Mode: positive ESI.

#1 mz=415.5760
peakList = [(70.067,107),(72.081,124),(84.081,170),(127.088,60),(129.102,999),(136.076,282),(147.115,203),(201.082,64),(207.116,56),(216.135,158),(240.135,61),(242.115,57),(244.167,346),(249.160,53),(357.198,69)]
Fragments with one fitting formula: 129.102 C6H13N2O+, 84.081 C5H10N+, 72.081 C4H10N+. Often a marker: 84.081 (lysine or pipecolate immonium); isomers are possible. Formula: undetermined. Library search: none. Elutes at 2.2 min.

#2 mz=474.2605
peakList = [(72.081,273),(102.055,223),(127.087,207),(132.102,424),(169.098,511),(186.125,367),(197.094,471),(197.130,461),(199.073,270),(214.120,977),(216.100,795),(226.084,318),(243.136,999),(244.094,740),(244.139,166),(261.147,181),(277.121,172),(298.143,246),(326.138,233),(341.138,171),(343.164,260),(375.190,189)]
Fragments with one fitting formula: 102.055 C4H8NO2+, 72.081 C4H10N+. Formula: undetermined. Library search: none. Elutes at 2.3 min.

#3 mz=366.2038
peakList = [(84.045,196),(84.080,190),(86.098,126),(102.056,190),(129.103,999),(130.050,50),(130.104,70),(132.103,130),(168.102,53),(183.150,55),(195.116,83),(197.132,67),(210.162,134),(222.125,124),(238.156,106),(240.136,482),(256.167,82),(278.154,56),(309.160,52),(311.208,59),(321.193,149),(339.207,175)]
Fragments with one fitting formula: 84.080 C5H10N+, 84.045 C4H6NO+. Often a marker: 84.080 (lysine or pipecolate immonium), 84.045 (glutamate or glutamine fragment); isomers are possible. Formula: undetermined. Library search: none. Elutes at 2.3 min.

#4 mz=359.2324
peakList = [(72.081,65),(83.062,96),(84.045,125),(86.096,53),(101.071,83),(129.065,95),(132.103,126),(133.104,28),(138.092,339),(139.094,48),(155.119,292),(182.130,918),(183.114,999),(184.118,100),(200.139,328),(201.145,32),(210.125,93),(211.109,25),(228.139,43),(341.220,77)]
Fragments with one fitting formula: 129.065 C5H9N2O2+, 86.096 C5H12N+, 72.081 C4H10N+. Formula: undetermined. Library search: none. Elutes at 2.3 min.

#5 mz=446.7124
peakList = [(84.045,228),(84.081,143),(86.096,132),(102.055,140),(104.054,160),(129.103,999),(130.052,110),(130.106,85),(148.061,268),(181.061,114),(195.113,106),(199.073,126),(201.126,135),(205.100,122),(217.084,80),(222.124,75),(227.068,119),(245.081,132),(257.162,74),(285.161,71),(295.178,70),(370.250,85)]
Fragments with one fitting formula: 148.061 C6H6N5+, 86.096 C5H12N+. Formula: undetermined. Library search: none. Elutes at 2.4 min.

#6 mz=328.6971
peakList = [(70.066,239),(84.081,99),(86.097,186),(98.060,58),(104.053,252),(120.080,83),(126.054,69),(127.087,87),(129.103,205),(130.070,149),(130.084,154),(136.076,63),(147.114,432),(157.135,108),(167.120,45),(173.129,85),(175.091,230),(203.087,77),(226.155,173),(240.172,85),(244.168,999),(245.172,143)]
Fragments with one fitting formula: 126.054 C6H8NO2+, 120.080 C8H10N+, 86.097 C5H12N+, 84.081 C5H10N+, 70.066 C4H8N+. Often a marker: 86.097 (leucine or isoleucine immonium), 70.066 (proline immonium); isomers are possible. Formula: undetermined. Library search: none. Elutes at 2.4 min.

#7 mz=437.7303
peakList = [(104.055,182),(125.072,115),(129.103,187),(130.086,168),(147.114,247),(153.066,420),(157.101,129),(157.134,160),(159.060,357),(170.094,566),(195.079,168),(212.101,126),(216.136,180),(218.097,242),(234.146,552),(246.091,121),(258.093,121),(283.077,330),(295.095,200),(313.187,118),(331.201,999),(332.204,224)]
Fragments with one fitting formula: 157.101 C12H13+, 130.086 C6H12NO2+. Formula: undetermined. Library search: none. Elutes at 2.4 min.

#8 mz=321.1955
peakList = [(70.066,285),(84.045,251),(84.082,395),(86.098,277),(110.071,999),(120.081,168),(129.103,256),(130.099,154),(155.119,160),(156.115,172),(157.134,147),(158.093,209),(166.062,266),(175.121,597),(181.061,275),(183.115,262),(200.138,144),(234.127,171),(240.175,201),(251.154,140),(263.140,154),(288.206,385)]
Fragments with one fitting formula: 84.045 C4H6NO+. Often a marker: 84.045 (glutamate or glutamine fragment); isomers are possible. Formula: undetermined. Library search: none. Elutes at 2.5 min.

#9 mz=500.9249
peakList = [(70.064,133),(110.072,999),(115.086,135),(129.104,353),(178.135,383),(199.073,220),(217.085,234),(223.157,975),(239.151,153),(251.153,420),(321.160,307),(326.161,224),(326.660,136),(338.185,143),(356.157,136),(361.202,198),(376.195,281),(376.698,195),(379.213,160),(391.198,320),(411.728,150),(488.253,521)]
Fragments with one fitting formula: 115.086 C5H11N2O+, 70.064 C4H8N+. Formula: undetermined. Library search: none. Elutes at 2.6 min.

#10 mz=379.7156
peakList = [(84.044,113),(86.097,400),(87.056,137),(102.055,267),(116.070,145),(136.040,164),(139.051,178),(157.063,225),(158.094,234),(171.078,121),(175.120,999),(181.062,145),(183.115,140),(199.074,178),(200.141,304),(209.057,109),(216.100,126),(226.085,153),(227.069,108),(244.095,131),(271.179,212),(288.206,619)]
Fragments with one fitting formula: 116.070 C5H10NO2+, 87.056 C3H7N2O+, 84.044 C4H6NO+. Formula: undetermined. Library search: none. Elutes at 2.6 min.

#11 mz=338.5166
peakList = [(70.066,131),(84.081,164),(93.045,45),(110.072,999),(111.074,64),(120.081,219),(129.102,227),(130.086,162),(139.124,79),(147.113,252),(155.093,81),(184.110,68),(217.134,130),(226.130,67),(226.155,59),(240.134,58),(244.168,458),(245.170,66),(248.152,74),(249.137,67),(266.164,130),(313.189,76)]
Fragments with one fitting formula: 130.086 C6H12NO2+, 129.102 C6H13N2O+, 84.081 C5H10N+. Often a marker: 84.081 (lysine or pipecolate immonium); isomers are possible. Formula: undetermined. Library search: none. Elutes at 2.6 min.

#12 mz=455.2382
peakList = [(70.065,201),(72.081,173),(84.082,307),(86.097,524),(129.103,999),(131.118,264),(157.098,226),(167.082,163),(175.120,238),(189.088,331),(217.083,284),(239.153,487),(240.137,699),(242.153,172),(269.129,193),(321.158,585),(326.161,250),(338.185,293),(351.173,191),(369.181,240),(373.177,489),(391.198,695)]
Fragments with one fitting formula: 72.081 C4H10N+, 70.065 C4H8N+. Often a marker: 70.065 (proline immonium); isomers are possible. Formula: undetermined. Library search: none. Elutes at 2.6 min.

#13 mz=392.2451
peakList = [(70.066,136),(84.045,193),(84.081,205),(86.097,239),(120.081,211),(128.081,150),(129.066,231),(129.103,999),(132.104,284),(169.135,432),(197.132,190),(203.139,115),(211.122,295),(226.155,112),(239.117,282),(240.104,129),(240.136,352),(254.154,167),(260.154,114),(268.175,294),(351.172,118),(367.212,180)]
Fragments with one fitting formula: 128.081 C5H10N3O+, 84.045 C4H6NO+. Often a marker: 84.045 (glutamate or glutamine fragment); isomers are possible. Formula: undetermined. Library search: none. Elutes at 2.7 min.

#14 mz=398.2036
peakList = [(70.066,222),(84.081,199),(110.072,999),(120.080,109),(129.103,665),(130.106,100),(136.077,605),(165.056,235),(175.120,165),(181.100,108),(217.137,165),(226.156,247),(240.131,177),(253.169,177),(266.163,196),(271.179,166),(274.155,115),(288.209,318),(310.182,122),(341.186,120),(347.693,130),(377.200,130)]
Ion formula probably C17H28N5O6+. The call may need more than this one scan. Elutes at 2.7 min.

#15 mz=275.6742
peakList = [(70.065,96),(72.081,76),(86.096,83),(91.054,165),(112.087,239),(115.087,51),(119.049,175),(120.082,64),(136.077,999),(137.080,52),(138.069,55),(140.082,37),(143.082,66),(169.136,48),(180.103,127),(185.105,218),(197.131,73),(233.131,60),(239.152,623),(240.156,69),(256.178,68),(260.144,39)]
Fragments with one fitting formula: 70.065 C4H8N+. Formula: undetermined. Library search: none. Elutes at 2.7 min.

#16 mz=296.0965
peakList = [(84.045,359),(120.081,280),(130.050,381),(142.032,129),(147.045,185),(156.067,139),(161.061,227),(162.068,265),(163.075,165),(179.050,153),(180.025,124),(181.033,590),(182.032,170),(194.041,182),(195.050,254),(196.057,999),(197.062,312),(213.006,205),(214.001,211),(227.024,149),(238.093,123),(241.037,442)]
Fragments with one fitting formula: 130.050 C5H8NO3+. Formula: undetermined. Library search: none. Elutes at 2.8 min.

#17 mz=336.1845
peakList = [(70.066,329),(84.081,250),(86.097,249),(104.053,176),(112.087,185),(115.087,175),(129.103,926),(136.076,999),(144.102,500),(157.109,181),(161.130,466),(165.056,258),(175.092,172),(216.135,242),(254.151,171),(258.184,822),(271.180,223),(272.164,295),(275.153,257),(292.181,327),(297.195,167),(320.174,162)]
Fragments with one fitting formula: 144.102 C7H14NO2+. Formula: undetermined. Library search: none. Elutes at 2.8 min.

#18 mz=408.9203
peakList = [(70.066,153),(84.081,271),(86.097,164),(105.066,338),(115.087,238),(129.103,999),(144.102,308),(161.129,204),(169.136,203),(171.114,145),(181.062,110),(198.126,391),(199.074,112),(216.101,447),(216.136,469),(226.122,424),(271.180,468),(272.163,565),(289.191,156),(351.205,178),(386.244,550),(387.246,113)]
Fragments with one fitting formula: 86.097 C5H12N+, 84.081 C5H10N+. Often a marker: 86.097 (leucine or isoleucine immonium), 84.081 (lysine or pipecolate immonium); isomers are possible. Formula: undetermined. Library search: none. Elutes at 2.8 min.

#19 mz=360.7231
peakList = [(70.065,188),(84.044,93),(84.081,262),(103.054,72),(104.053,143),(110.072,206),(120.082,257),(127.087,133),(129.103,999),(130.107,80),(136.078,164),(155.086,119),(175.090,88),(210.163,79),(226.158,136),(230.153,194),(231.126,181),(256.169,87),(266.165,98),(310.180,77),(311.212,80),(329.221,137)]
Fragments with one fitting formula: 127.087 C6H11N2O+, 103.054 C8H7+, 84.044 C4H6NO+, 70.065 C4H8N+. Often a marker: 70.065 (proline immonium); isomers are possible. Formula: undetermined. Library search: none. Elutes at 3.0 min.

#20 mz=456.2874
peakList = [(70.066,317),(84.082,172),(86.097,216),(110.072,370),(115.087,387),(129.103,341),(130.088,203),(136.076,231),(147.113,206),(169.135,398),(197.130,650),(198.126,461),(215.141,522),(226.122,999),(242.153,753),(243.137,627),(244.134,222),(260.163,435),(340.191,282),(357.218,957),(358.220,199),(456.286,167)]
Fragments with one fitting formula: 136.076 C8H10NO+. Often a marker: 136.076 (tyrosine immonium); isomers are possible. Formula: undetermined. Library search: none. Elutes at 3.0 min.

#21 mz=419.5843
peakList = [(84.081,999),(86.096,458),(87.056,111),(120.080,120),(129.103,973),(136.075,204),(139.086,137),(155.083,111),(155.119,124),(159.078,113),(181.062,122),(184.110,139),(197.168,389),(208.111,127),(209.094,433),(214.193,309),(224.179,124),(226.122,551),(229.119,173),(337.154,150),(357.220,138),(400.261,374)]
Fragments with one fitting formula: 139.086 C7H11N2O+, 136.075 C8H10NO+, 120.080 C8H10N+, 86.096 C5H12N+. Often a marker: 136.075 (tyrosine immonium), 86.096 (leucine or isoleucine immonium); isomers are possible. Formula: undetermined. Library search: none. Elutes at 3.1 min.

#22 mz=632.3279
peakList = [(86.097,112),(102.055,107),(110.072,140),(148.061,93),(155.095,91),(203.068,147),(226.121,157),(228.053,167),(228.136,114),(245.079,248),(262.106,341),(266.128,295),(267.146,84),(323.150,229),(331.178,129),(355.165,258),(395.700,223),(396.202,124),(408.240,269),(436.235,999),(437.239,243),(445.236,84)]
Fragments with one fitting formula: 102.055 C4H8NO2+. Formula: undetermined. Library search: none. Elutes at 3.2 min.

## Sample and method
Organism or sample type: Mus musculus
Instrument: impact
Method: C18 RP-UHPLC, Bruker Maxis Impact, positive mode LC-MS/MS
Tags: GNPS, Metabolomics, mus musculus
Repository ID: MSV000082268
